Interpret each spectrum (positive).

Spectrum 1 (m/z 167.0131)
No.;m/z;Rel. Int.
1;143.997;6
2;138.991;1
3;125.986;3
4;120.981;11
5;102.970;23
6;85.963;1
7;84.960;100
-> Likely inorganic or metal-containing ion. Retention 3.4 min.

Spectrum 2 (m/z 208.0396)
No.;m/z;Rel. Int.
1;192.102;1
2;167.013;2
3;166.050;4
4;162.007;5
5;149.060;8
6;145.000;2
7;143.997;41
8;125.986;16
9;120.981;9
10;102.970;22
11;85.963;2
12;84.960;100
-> Likely calcium adduct ion: CaC7H10N3O2+. Retention 3.5 min.

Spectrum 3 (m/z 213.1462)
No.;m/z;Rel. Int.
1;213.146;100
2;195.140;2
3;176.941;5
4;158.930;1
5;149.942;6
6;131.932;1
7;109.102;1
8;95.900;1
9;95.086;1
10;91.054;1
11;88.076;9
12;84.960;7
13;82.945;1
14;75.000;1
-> Unassigned. Retention 3.5 min.

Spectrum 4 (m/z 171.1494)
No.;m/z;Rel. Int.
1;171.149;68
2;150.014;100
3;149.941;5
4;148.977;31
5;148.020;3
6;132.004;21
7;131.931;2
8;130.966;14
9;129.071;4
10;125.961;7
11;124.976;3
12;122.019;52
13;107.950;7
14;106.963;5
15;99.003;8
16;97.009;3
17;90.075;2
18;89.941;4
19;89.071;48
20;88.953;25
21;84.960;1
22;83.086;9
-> Tentative composition C9H19N2O+. The call may need more than this one scan. Some main peaks are unassigned, so the spectrum may be mixed. Retention 3.5 min.

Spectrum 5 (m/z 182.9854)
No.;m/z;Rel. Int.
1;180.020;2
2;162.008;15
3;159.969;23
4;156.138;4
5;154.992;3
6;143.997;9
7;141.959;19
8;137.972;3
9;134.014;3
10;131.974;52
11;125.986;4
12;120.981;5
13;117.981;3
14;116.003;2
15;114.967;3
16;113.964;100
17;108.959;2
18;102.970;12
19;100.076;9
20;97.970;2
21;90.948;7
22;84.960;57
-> Likely inorganic or metal-containing ion. Retention 3.6 min.

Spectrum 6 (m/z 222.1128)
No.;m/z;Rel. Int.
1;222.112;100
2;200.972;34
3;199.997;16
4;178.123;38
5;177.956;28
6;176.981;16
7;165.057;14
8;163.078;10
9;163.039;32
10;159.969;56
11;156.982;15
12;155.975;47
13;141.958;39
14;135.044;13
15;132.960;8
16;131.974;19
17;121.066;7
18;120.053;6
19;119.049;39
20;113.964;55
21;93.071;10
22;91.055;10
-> Tentative composition C12H16NO3+. Some main peaks are unassigned, so the spectrum may be mixed. Retention 3.6 min.

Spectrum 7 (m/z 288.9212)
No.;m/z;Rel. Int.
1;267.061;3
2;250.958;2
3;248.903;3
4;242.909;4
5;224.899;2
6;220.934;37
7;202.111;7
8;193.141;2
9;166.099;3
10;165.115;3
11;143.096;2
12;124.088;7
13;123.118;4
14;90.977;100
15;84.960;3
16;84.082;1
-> Likely inorganic or metal-containing ion. Retention 3.6 min.

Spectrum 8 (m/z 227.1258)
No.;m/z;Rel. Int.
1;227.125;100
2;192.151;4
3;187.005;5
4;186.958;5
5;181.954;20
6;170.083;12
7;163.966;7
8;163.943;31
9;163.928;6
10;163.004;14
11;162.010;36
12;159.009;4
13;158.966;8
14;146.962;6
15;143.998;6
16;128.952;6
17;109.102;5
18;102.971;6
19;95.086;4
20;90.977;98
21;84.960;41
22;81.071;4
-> Tentative composition C10H20NaO4+. The call may need more than this one scan. Some main peaks are unassigned, so the spectrum may be mixed. Retention 3.6 min.

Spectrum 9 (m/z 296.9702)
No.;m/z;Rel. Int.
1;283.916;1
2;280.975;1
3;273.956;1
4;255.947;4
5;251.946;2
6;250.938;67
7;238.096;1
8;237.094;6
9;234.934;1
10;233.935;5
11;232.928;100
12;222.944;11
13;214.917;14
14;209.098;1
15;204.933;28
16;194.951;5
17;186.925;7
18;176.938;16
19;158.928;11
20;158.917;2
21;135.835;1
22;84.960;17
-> Likely inorganic or metal-containing ion. Retention 3.7 min.

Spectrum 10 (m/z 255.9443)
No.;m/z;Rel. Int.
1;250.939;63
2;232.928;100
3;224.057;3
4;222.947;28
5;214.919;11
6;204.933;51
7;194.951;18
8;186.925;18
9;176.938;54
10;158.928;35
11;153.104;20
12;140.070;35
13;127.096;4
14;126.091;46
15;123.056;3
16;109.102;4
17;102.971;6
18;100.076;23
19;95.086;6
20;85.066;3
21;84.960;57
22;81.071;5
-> Likely inorganic or metal-containing ion. Retention 3.7 min.

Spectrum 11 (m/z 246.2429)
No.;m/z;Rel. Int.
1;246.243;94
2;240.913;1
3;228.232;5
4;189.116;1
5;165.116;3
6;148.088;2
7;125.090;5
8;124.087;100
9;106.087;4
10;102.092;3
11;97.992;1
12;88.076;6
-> Ion formula C14H32NO2+; adduct and structure open. Retention 3.7 min.

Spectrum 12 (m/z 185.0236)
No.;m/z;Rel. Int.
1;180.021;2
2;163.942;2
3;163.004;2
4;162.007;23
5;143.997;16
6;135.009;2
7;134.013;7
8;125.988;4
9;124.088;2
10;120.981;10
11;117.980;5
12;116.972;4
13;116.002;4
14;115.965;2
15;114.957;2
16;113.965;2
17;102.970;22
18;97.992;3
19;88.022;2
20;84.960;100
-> Likely calcium adduct ion: CaC5H9N2O3+. Retention 3.7 min.

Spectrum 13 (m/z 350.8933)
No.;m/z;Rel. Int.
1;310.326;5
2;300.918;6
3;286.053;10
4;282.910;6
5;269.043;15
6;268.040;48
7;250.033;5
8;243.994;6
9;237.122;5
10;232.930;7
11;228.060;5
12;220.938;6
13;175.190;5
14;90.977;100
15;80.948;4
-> Likely inorganic or metal-containing ion. This scan alone may not settle the call. Retention 3.7 min.

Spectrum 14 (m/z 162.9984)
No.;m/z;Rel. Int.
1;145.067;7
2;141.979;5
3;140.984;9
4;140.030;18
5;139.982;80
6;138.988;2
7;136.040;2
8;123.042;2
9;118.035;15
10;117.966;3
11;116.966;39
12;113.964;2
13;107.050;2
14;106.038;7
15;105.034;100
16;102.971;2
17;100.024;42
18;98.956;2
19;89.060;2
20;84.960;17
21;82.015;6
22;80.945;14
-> Likely inorganic or metal-containing ion. This scan alone may not settle the call. Retention 3.8 min.

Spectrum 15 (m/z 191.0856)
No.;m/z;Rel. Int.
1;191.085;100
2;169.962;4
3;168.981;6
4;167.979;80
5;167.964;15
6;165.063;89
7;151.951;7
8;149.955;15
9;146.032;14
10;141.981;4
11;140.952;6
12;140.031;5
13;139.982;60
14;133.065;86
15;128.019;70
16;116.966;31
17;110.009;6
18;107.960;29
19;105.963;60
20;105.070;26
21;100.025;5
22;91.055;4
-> Tentative composition C15H11+. Possibly formed in the source. Some main peaks are unassigned, so the spectrum may be mixed. Retention 3.8 min.

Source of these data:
Organism or sample type: Zea mays with Bacillus subtilis
Instrument: Q-Exactive
Preparation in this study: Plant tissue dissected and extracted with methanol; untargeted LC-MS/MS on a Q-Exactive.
Material: corn plant tissue
Treatment: Bacillus subtilis inoculation
Extract: methanol
Data set: Corn-Bacillus Interaction V
